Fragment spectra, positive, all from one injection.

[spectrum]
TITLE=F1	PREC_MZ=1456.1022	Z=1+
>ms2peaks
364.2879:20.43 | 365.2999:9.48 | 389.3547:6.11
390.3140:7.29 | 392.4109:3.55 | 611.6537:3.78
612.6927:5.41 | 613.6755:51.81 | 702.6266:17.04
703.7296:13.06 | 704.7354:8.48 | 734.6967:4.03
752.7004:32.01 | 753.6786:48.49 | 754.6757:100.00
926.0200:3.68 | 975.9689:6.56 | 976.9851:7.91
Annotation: Best ion formula, uncertain: C82H157N2O14P2+. Another ion of the same compound would help confirm this. Much of the strong signal is not assigned to this ion. RT = 3458 s

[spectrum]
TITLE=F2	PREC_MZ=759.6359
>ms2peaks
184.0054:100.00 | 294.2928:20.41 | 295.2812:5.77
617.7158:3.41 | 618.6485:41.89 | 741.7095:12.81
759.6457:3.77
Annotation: Best ion formula, uncertain: C43H88N2O6P+. This scan alone may not settle the call. RT = 3460 s

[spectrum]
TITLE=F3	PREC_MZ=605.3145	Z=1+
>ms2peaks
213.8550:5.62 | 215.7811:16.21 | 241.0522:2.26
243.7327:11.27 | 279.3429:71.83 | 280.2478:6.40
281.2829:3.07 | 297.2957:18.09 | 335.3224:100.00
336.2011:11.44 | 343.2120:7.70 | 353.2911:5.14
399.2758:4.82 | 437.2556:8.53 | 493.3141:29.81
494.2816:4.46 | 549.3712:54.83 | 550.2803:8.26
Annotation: Ion formula C33H51O6P2+; adduct and structure open. This scan alone may not settle the call. Much of the strong signal is not assigned to this ion. RT = 3465 s

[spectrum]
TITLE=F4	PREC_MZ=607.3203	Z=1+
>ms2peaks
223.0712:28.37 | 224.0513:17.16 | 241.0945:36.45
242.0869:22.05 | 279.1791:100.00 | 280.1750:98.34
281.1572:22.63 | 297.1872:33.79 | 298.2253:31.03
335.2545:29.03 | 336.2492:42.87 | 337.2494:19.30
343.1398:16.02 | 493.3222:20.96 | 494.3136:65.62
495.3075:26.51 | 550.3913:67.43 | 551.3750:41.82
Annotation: Best ion formula, uncertain: C33H51O6P2+. The selected precursor is its M+2 isotope peak. RT = 3472 s

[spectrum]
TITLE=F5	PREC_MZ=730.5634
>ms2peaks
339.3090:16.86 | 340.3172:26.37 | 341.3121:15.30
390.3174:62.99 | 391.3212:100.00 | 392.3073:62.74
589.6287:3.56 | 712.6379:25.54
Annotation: Best ion formula, uncertain: C41H79NO7P+. The selected precursor is its M+2 isotope peak. Estimated probability 0.66. RT = 3472 s

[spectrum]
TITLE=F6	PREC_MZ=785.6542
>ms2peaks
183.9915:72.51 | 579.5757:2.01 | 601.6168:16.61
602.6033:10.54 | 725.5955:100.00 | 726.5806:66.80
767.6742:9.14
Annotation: Likely the lipid SM 40:2;O2 (C45H89N2O6P, [M+H]+). This scan alone may not settle the call. Estimated probability 0.77. RT = 3474 s.
Fragment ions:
183.9915 C7H5O4P+•
725.5955 C42H82N2O5P+ loss of C3H8O
726.5806 C42H81NO6P+ loss of C3H9N

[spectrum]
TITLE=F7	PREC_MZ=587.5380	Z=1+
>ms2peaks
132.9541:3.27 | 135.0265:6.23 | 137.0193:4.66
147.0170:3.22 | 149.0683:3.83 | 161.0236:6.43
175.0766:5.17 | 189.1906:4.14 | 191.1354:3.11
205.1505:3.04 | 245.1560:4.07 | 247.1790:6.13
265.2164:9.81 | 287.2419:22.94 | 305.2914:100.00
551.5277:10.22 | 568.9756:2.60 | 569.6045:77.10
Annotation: Best ion formula, uncertain: C39H71O3+. This scan alone may not settle the call. Much of the strong signal is not assigned to this ion. RT = 3476 s

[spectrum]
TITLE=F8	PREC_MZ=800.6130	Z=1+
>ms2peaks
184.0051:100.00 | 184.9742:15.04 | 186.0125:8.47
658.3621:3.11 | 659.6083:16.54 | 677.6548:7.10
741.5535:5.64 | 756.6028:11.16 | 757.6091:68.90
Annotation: Best ion formula, uncertain: C45H87NO8P+. This scan alone may not settle the call. Much of the strong signal is not assigned to this ion. RT = 3479 s

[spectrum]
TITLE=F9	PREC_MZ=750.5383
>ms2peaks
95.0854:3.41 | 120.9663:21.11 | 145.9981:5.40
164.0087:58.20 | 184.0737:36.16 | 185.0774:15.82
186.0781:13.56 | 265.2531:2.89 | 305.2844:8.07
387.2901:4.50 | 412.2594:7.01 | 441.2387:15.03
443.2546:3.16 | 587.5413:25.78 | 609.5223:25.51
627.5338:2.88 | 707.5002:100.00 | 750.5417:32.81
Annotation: Best ion formula, uncertain: C41H78NNaO7P+. This scan alone may not settle the call. Estimated probability 0.72. RT = 3479 s.
Fragment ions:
145.9981 C2H6NNaO3P+
164.0087 C2H8NNaO4P+
305.2844 C21H37O+
387.2901 C25H39O3+
412.2594 C20H40NNaO4P+
587.5413 C39H71O3+ loss of C2H7NNaO4P
609.5223 C39H70NaO3+ loss of C2H8NO4P
707.5002 C39H73NaO7P+ loss of C2H5N
750.5417 C41H78NNaO7P+ (precursor)

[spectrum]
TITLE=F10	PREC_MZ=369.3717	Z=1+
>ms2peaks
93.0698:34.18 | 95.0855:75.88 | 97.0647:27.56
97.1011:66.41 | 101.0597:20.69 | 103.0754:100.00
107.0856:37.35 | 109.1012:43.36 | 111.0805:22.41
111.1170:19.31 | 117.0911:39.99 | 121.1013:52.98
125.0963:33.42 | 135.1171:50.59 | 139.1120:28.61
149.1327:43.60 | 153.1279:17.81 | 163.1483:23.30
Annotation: Best ion formula, uncertain: C24H49O2+. Class: Fatty Acyls. Estimated probability 0.89. RT = 3480 s.
Fragment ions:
93.0698 C7H9+
95.0855 C7H11+
97.0647 C6H9O+
97.1011 C7H13+
101.0597 C5H9O2+
103.0754 C5H11O2+
107.0856 C8H11+
109.1012 C8H13+
111.0805 C7H11O+
111.1170 C8H15+
117.0911 C6H13O2+
121.1013 C9H13+
125.0963 C8H13O+
135.1171 C10H15+
139.1120 C9H15O+
149.1327 C11H17+
153.1279 C10H17O+
163.1483 C12H19+

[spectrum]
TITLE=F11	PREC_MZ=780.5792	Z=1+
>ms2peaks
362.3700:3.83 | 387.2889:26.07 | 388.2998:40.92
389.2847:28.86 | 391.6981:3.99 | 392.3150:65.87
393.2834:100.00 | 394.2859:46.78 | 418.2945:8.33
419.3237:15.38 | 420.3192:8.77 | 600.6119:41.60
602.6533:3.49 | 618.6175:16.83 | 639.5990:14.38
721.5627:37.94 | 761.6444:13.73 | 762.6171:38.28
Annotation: Best ion formula, uncertain: C45H81NO7P+. The selected precursor is its M+2 isotope peak. RT = 3495 s

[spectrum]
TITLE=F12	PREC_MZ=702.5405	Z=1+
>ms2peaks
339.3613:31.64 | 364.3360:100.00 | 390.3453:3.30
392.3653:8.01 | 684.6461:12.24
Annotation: Best ion formula, uncertain: C39H77NO7P+. This scan alone may not settle the call. Estimated probability 0.70. RT = 3504 s.
Fragment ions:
339.3613 C23H47O+

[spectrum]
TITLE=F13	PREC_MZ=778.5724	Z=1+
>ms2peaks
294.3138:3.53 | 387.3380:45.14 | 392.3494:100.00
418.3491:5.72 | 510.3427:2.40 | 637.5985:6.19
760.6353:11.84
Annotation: Ion formula C45H81NO7P+; adduct and structure open. This scan alone may not settle the call. RT = 3508 s

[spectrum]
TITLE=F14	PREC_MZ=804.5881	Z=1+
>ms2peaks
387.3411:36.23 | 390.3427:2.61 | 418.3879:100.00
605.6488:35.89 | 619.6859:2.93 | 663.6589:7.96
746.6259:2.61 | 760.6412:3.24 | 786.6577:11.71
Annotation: Ion formula C47H83NO7P+; adduct and structure open. Class: Glycerophospholipids. This scan alone may not settle the call. Estimated probability 0.94. RT = 3511 s.
Fragment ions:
418.3879 C24H52NO4+

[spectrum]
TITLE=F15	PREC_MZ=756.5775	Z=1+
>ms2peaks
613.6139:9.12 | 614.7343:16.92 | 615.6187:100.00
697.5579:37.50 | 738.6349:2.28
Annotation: Best ion formula, uncertain: C43H81NO7P+. The selected precursor is its M+2 isotope peak. RT = 3514 s

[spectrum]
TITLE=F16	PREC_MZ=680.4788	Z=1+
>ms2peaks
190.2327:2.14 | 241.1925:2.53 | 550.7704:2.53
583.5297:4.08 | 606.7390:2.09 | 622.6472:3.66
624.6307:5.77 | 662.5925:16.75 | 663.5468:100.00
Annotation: Best ion formula, uncertain: C42H67NO4P+. Another ion of the same compound would help confirm this. Much of the strong signal is not assigned to this ion. RT = 3520 s

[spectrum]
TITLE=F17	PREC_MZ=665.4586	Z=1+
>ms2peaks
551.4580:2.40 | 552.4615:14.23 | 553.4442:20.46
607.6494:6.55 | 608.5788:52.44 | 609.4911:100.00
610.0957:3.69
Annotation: Best ion formula, uncertain: C42H64O4P+. The selected precursor is its M+2 isotope peak. RT = 3521 s

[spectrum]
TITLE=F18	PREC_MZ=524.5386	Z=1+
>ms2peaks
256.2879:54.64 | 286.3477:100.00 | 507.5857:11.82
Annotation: Best ion formula, uncertain: C34H70NO2+. Much of the strong signal is not assigned to this ion. RT = 3522 s

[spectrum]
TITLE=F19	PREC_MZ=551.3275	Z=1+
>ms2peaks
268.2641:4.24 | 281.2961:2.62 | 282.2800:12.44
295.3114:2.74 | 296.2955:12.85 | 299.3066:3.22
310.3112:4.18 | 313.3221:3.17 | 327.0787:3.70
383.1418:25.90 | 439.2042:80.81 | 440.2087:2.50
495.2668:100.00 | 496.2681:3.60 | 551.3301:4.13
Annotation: [M+H]+ of C34H47O4P; best candidate, uncertain: bis(2,4-ditert-butylphenyl) phenyl phosphate, CC(C)(C)c1ccc(OP(=O)(Oc2ccccc2)Oc2ccc(C(C)(C)C)cc2C(C)(C)C)c(C(C)(C)C)c1. Class: Organic phosphoric acids and derivatives. Estimated probability 0.53. RT = 3523 s.
Fragment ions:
383.1418 C22H24O4P+ loss of C12H24
439.2042 C26H32O4P+ loss of C8H16
495.2668 C30H40O4P+ loss of C4H8
551.3301 C34H48O4P+ (precursor)
Structure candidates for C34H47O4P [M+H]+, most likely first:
53% bis(2,4-ditert-butylphenyl) phenyl phosphate, CC(C)(C)c1ccc(OP(=O)(Oc2ccccc2)Oc2ccc(C(C)(C)C)cc2C(C)(C)C)c(C(C)(C)C)c1
47% none of these

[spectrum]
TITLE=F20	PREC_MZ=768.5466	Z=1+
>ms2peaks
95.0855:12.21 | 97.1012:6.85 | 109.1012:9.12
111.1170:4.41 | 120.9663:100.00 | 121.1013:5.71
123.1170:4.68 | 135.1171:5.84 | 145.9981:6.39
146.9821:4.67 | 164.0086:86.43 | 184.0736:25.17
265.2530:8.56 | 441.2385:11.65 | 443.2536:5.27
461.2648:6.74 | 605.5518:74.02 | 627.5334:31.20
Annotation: Ion formula C41H80NNaO8P+; adduct and structure open. Class: Glycerophospholipids. Estimated probability 0.97. RT = 3524 s.
Fragment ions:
95.0855 C7H11+
97.1012 C7H13+
109.1012 C8H13+
111.1170 C8H15+
121.1013 C9H13+
123.1170 C9H15+
135.1171 C10H15+
145.9981 C2H6NNaO3P+
146.9821 C2H5NaO4P+
164.0086 C2H8NNaO4P+
265.2530 C18H33O+
441.2385 C21H39NaO6P+
443.2536 C21H41NaO6P+
627.5334 C39H72NaO4+ loss of C2H8NO4P

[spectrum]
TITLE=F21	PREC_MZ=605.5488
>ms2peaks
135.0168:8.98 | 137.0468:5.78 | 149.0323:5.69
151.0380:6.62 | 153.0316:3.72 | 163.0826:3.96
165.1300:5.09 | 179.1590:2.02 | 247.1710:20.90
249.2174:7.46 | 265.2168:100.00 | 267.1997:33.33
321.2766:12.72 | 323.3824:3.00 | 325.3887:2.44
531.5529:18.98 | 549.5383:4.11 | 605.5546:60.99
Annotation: Best ion formula, uncertain: C39H73O4+. Estimated probability 0.61. RT = 3526 s.
Fragment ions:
265.2168 C17H29O2+
531.5529 C37H71O+ loss of C2H2O3
605.5546 C39H73O4+ (precursor)

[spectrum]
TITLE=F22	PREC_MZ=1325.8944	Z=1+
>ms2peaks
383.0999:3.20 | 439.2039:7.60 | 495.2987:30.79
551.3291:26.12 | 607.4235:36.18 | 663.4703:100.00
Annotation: Ion formula C84H127O8P2+; adduct and structure open. Another ion of the same compound would help confirm this. Much of the strong signal is not assigned to this ion. RT = 3528 s

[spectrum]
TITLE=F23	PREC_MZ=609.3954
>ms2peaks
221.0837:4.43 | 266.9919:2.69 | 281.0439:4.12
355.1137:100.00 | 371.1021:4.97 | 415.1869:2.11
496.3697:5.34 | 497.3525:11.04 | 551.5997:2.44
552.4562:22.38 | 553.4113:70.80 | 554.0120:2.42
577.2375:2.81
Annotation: Best ion formula, uncertain: C38H56O4P+. The selected precursor is its M+2 isotope peak. RT = 3530 s

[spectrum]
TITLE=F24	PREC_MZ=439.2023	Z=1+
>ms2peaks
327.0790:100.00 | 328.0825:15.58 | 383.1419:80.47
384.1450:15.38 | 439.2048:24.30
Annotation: C26H32O4P+; most likely C26H31O4P as [M+H]+. No structure assigned. Estimated probability 0.78. RT = 3530 s.
Fragment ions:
327.0790 C18H16O4P+ loss of C8H16
383.1419 C22H24O4P+ loss of C4H8
439.2048 C26H32O4P+ (precursor)
Structure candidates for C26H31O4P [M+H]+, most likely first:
30% bis(4-tert-butylphenyl) phenyl phosphate, CC(C)(C)c1ccc(OP(=O)(Oc2ccccc2)Oc2ccc(C(C)(C)C)cc2)cc1
12% bis(2-tert-butylphenyl) phenyl phosphate, CC(C)(C)c1ccccc1OP(=O)(Oc1ccccc1)Oc1ccccc1C(C)(C)C
3% (2,4-ditert-butylphenyl) diphenyl phosphate, CC(C)(C)c1ccc(OP(=O)(Oc2ccccc2)Oc2ccccc2)c(C(C)(C)C)c1
55% none of these

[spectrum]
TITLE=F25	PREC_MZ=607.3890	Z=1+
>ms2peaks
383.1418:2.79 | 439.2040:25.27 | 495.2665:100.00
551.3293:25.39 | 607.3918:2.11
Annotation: C38H56O4P+; most likely C38H55O4P as [M+H]+. No structure assigned. Class: Organic phosphoric acids and derivatives. Estimated probability 0.88. RT = 3531 s.
Fragment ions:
439.2040 C26H32O4P+ loss of C12H24
495.2665 C30H40O4P+ loss of C8H16
551.3293 C34H48O4P+ loss of C4H8
607.3918 C38H56O4P+ (precursor)
Structure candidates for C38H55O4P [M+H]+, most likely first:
16% CC(C)(C)c1ccc(OP(=O)(Oc2ccc(C(C)(C)C)cc2C(C)(C)C)Oc2ccc(C(C)(C)C)cc2C(C)(C)C)cc1 (in silico)
4% (2-tert-butylphenyl) bis(2,4-ditert-butylphenyl) phosphate, CC(C)(C)c1ccc(OP(=O)(Oc2ccccc2C(C)(C)C)Oc2ccc(C(C)(C)C)cc2C(C)(C)C)c(C(C)(C)C)c1
80% none of these

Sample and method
Species: Homo sapiens
MS platform: LTQ Orbitrap Velos
Time: 7 hours
Material: Calu-3 2B4 cells
Method: lipidomics, positive mode
Treatment: icMERS-CoV infection
Title: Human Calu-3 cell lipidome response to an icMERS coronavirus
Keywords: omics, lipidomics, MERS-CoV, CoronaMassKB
